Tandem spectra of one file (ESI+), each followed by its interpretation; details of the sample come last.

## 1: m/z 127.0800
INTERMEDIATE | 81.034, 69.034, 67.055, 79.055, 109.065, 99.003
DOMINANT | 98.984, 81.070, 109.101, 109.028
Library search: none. Formula: undetermined. Retention time: 213 s.

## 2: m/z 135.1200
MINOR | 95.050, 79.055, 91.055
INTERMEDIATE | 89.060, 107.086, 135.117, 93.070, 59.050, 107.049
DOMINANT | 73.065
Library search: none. Formula: undetermined. Retention time: 192 s.

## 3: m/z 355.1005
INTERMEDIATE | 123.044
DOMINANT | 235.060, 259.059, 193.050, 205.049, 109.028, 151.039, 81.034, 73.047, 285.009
Likely Isobiflorin, Cc1cc(=O)c2c(O)cc(O)c(C3OC(CO)C(O)C(O)C3O)c2o1 or a close isomer (C16H18O9, [M+H]+). Class: Coumarins and derivatives. (p = 0.72). Retention time: 205 s.
Fragment ions: 81.034: C5H5O+; 109.028: C6H5O2+; 123.044: C7H7O2+; 151.039: C8H7O3+; 193.050: C10H9O4+; 205.049: C11H9O4+; 235.060: C12H11O5+; 259.059: C14H11O5+ (loss of C2H8O4)
Candidates for C16H18O9 [M+H]+, with the chance of each: Biflorin, Cc1cc(=O)c2c(O)c(C3OC(CO)C(O)C(O)C3O)c(O)cc2o1 (0.30); Isobiflorin, Cc1cc(=O)c2c(O)cc(O)c(C3OC(CO)C(O)C(O)C3O)c2o1 (0.05); something else (0.65)

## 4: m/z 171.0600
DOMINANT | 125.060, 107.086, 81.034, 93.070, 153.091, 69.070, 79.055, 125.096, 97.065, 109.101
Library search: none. Formula: undetermined. Small ions: 97.065 C6H9O+, 93.070 C7H9+, 81.034 C5H5O+, 79.055 C6H7+, 69.070 C5H9+. Retention time: 245 s.

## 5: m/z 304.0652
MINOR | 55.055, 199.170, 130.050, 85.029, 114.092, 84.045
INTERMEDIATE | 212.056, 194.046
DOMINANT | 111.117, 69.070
Best ion formula, uncertain: C11H14NO9+. Much of the strong signal is not assigned to this ion. Retention time: 211 s.

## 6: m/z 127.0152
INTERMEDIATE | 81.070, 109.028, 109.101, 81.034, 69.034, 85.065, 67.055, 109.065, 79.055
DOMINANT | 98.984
[M+H]+ of C2H7O4P, probably Ethyl dihydrogen phosphate, CCOP(=O)(O)O. Retention time: 190 s.

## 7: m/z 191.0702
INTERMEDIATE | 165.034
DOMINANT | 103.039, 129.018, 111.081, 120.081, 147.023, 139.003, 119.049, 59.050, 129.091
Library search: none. Formula: undetermined. Small ions: 129.091 C7H13O2+, 111.081 C7H11O+, 59.050 C3H7O+. Retention time: 200 s.

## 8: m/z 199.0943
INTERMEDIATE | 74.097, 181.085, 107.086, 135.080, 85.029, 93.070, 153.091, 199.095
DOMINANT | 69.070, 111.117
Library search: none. Formula: undetermined. Losses from the precursor: H2O to 181.085. Small ions: 69.070 C5H9+. Retention time: 219 s.

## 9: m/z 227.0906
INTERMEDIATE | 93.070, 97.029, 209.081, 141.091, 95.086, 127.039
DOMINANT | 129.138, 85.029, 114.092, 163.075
Best ion formula, uncertain: C11H15O5+. Another ion of the same compound would help confirm this. (p = 0.61). Retention time: 228 s.
Fragment ions: 85.029: C4H5O2+; 93.070: C7H9+; 95.086: C7H11+; 97.029: C5H5O2+; 127.039: C6H7O3+; 141.091: C8H13O2+ (loss of C3H2O3); 163.075: C10H11O2+ (loss of CH2O2 + H2O); 209.081: C11H13O4+ (loss of H2O)

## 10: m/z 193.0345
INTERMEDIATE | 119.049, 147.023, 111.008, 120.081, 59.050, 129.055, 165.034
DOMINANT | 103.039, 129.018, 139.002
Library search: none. Tentative formulas, best first: C6H9O7+ (69% of fragment height). Losses from the precursor: 3 H2O to 139.002, CH2O2 + H2O to 129.018. Small ions: 103.039 C4H7O3+, 59.050 C3H7O+. Retention time: 187 s.

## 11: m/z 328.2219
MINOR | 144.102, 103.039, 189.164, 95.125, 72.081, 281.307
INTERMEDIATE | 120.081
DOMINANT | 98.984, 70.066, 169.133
Best ion formula, uncertain: C16H30N3O4+. The call may need more than this one scan. Much of the strong signal is not assigned to this ion. Retention time: 221 s.

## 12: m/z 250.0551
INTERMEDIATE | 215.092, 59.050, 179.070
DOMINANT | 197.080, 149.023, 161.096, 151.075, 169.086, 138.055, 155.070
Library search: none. Formula: undetermined. Small ions: 59.050 C3H7O+. Retention time: 228 s.

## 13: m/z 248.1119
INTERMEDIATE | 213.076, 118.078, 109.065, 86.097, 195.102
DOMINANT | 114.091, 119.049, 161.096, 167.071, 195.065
Best ion formula, uncertain: C10H18NO6+. (p = 0.58). Retention time: 201 s.
Fragment ions: 86.097: C5H12N+; 109.065: C7H9O+; 114.091: C6H12NO+; 118.078: C9H10+•; 119.049: C8H7O+; 167.071: C9H11O3+ (loss of CH7NO3); 195.065: C10H11O4+ (loss of 2 H2O + NH3); 213.076: C10H13O5+ (loss of H2O + NH3)
Candidates for C10H17NO6 [M+H]+, with the chance of each: 4-amino-4-(2-carboxyethyl)heptanedioic acid, NC(CCC(=O)O)(CCC(=O)O)CCC(=O)O (0.48); something else (0.52)

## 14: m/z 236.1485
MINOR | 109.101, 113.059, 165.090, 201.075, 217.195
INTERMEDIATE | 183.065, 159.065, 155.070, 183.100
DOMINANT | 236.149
Best ion formula, uncertain: C10H22NO5+. A better scan would help confirm this. (p = 0.81). Retention time: 184 s.
Fragment ions: 109.101: C8H13+; 113.059: C6H9O2+; 155.070: C8H11O3+ (loss of C2H11NO2); 159.065: C7H11O4+ (loss of C3H11NO); 165.090: C10H13O2+ (loss of H9NO3); 236.149: precursor

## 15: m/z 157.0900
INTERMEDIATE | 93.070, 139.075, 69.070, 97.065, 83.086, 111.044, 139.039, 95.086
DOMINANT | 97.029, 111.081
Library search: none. Formula: undetermined. Retention time: 199 s.

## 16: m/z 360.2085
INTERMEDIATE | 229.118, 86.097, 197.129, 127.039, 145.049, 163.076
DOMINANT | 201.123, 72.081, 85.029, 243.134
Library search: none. Formula: undetermined. Small ions: 127.039 C6H7O3+, 86.097 C5H12N+, 85.029 C4H5O2+, 72.081 C4H10N+. Retention time: 240 s.

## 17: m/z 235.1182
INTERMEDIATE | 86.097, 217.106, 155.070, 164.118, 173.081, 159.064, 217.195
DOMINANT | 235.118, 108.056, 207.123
Best ion formula, uncertain: C11H15N4O2+. (p = 0.63). Retention time: 191 s.
Fragment ions: 86.097: C5H12N+; 108.056: C5H6N3+; 155.070: C6H9N3O2+•; 164.118: C9H14N3+ (loss of C2HNO2); 207.123: C10H15N4O+ (loss of CO); 235.118: precursor
Candidates for C11H14N4O2 [M+H]+, with the chance of each: pre-aurantiamine, CC(C)C1NC(=O)C(=Cc2c[nH]cn2)NC1=O (0.44); Cyclo(his-pro), O=C1C(Cc2cnc[nH]2)N=C(O)C2CCCN12 (0.04); something else (0.52)

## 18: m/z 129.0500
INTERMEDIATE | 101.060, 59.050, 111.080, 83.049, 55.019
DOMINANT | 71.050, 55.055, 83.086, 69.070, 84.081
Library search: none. Formula: undetermined. Small ions: 69.070 C5H9+, 55.055 C4H7+. Retention time: 240 s.

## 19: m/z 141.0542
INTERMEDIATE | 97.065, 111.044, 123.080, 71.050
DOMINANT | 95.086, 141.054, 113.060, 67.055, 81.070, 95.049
Ion formula C7H9O3+; adduct and structure open. (p = 1.00). Retention time: 193 s.
Fragment ions: 67.055: C5H7+ (loss of C2H2O3); 71.050: C4H7O+ (loss of C3H2O2); 95.049: C6H7O+ (loss of CH2O2); 97.065: C6H9O+ (loss of CO2); 111.044: C6H7O2+ (loss of CH2O); 113.060: C6H9O2+ (loss of CO); 141.054: precursor

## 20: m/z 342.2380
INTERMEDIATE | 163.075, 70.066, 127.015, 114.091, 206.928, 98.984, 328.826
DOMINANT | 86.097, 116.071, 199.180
[M+H]+ of C17H31N3O4; a weak lead is Ile-Ile-Pro, CCC(C)C(N)C(=O)NC(C(=O)N1CCCC1C(=O)O)C(C)CC or something close to it. Class: Carboxylic acids and derivatives. (p = 0.52). Retention time: 212 s.
Fragment ions: 70.066: C4H8N+; 86.097: C5H12N+; 114.091: C6H12NO+; 116.071: C5H10NO2+; 127.015: C4H3N2O3+; 163.075: C10H11O2+; 199.180: C11H23N2O+
Candidates for C17H31N3O4 [M+H]+, with the chance of each: Ile-Ile-Pro, CCC(C)C(N)C(=O)NC(C(=O)N1CCCC1C(=O)O)C(C)CC (0.25); Ile-Leu-Pro, CCC(C)C(N)C(=O)NC(CC(C)C)C(=O)N1CCCC1C(=O)O (0.08); Leu-Ile-Pro, CCC(C)C(NC(=O)C(N)CC(C)C)C(=O)N1CCCC1C(=O)O (0.05); Leu-Leu-Pro, CC(C)CC(N)C(=O)NC(CC(C)C)C(=O)N1CCCC1C(=O)O (0.05); something else (0.57)

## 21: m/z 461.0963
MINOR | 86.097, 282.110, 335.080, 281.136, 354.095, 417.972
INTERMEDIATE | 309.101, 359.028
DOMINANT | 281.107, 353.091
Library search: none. Tentative formulas, best first: C16H21N4O10S+ (82% of fragment height). Retention time: 220 s.

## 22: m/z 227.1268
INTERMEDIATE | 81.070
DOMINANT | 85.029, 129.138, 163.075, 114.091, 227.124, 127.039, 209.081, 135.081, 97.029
Ion C12H19O4+, likely [M+H]+ of C12H18O4; structure open. A better scan would help confirm this. (p = 0.89). Retention time: 232 s.
Fragment ions: 81.070: C6H9+; 85.029: C4H5O2+; 97.029: C5H5O2+; 127.039: C6H7O3+; 135.081: C9H11O+ (loss of C3H8O3); 163.075: C10H11O2+ (loss of C2H8O2)
Candidates for C12H18O4 [M+H]+, with the chance of each: Butane-1,4-diyl bis(2-methylprop-2-enoate), C=C(C)C(=O)OCCCCOC(=O)C(=C)C (0.20); 1,3-Butyleneglycol dimethacrylate, C=C(C)C(=O)OCCC(C)OC(=O)C(=C)C (0.06); 4-[(E)-but-2-enoyl]oxybutyl (E)-but-2-enoate, CC=CC(=O)OCCCCOC(=O)C=CC (0.04); something else (0.70)

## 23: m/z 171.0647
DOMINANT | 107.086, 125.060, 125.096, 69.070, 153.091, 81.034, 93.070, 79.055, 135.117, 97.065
Ion formula C8H11O4+; adduct and structure open. (p = 1.00). Retention time: 233 s.
Fragment ions: 69.070: C5H9+; 79.055: C6H7+ (loss of C2H4O4); 81.034: C5H5O+ (loss of C3H6O3); 93.070: C7H9+ (loss of CH2O4); 97.065: C6H9O+ (loss of C2H2O3); 125.060: C7H9O2+ (loss of CH2O2)

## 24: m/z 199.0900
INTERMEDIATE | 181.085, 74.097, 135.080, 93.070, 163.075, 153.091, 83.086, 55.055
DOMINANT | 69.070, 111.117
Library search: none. Tentative formulas, best first: C9H15N2OS+ (74% of fragment height). Small ions: 111.117 C8H15+, 93.070 C7H9+, 83.086 C6H11+, 74.097 C4H12N+, 69.070 C5H9+, 55.055 C4H7+. Retention time: 234 s.

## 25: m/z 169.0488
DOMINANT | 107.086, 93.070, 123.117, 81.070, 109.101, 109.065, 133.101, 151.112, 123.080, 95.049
Ion C8H9O4+, likely [M+H]+ of C8H8O4; structure open. Retention time: 219 s.

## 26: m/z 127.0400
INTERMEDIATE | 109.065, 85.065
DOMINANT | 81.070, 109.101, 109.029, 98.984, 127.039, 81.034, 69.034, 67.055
Ion formula C6H7O3+; adduct and structure open. Much of the strong signal is not assigned to this ion. Retention time: 246 s.

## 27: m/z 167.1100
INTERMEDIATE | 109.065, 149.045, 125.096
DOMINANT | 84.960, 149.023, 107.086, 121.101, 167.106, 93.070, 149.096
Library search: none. Formula: undetermined. Retention time: 226 s.

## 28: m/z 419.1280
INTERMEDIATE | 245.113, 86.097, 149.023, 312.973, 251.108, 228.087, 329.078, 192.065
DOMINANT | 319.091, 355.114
Best ion formula, uncertain: C16H23N2O11+. (p = 0.75). Retention time: 210 s.
Fragment ions: 86.097: C5H12N+; 149.023: C8H5O3+; 192.065: C10H10NO3+; 228.087: C10H14NO5+; 245.113: C10H17N2O5+; 319.091: C12H17NO9+•; 329.078: C16H13N2O6+ (loss of H10O5); 355.114: C15H19N2O8+ (loss of CH2O2 + H2O)

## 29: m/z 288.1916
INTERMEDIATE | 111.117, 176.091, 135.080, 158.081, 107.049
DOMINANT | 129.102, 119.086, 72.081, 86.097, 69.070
Best ion formula, uncertain: C13H26N3O4+. (p = 0.73). Retention time: 189 s.
Fragment ions: 69.070: C5H9+; 72.081: C4H10N+; 86.097: C5H12N+; 107.049: C7H7O+; 111.117: C8H15+; 119.086: C9H11+; 129.102: C6H13N2O+; 135.080: C9H11O+; 158.081: C7H12NO3+; 176.091: C7H14NO4+

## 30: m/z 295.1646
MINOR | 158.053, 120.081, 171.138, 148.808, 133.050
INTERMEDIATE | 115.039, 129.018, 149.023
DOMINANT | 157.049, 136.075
Best ion formula, uncertain: C15H23N2O4+. (p = 0.57). Retention time: 228 s.
Fragment ions: 115.039: C5H7O3+; 120.081: C8H10N+; 129.018: C5H5O4+; 136.075: C8H10NO+; 149.023: C8H5O3+; 157.049: C7H9O4+
Candidates for C15H22N2O4 [M+H]+, with the chance of each: H-Tyr-Ile-OH, CCC(C)C(NC(=O)C(N)Cc1ccc(O)cc1)C(=O)O (0.10); H-Tyr-Leu-OH, CC(C)CC(NC(=O)C(N)Cc1ccc(O)cc1)C(=O)O (0.09); something else (0.81)

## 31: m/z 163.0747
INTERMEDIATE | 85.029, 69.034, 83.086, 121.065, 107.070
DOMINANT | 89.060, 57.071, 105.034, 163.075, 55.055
Ion formula C10H11O2+; adduct and structure open. Possibly formed in the source. Retention time: 227 s.

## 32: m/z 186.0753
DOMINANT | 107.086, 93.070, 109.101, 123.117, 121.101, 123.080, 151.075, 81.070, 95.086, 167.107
Best ion formula, uncertain: C8H12NO4+. Retention time: 245 s.

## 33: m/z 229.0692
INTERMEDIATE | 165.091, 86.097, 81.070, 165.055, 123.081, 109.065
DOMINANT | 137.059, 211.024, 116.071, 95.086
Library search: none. Formula: undetermined. Losses from the precursor: CH2O2 + H2O to 165.055. Small ions: 123.081 C8H11O+, 109.065 C7H9O+, 95.086 C7H11+, 81.070 C6H9+. Retention time: 195 s.

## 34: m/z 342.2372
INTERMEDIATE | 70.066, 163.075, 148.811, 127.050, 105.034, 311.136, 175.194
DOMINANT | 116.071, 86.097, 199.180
[M+H]+ of C17H31N3O4; a weak lead is Ile-Ile-Pro, CCC(C)C(N)C(=O)NC(C(=O)N1CCCC1C(=O)O)C(C)CC or something close to it. Class: Carboxylic acids and derivatives. (p = 0.52). Retention time: 233 s.
Fragment ions: 70.066: C4H8N+; 86.097: C5H12N+; 105.034: C7H5O+; 116.071: C5H10NO2+; 127.050: C5H7N2O2+; 163.075: C10H11O2+; 199.180: C11H23N2O+
Candidates for C17H31N3O4 [M+H]+, with the chance of each: Ile-Ile-Pro, CCC(C)C(N)C(=O)NC(C(=O)N1CCCC1C(=O)O)C(C)CC (0.24); Ile-Leu-Pro, CCC(C)C(N)C(=O)NC(CC(C)C)C(=O)N1CCCC1C(=O)O (0.08); Leu-Ile-Pro, CCC(C)C(NC(=O)C(N)CC(C)C)C(=O)N1CCCC1C(=O)O (0.05); Leu-Leu-Pro, CC(C)CC(N)C(=O)NC(CC(C)C)C(=O)N1CCCC1C(=O)O (0.05); something else (0.58)

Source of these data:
The study covers: Bacteria, Fungi
MS platform: Q Exactive Plus
Setting: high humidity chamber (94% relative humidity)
Material: building material coupon swab
Data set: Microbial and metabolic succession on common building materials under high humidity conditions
Tags: metabolomics, built environment
Repository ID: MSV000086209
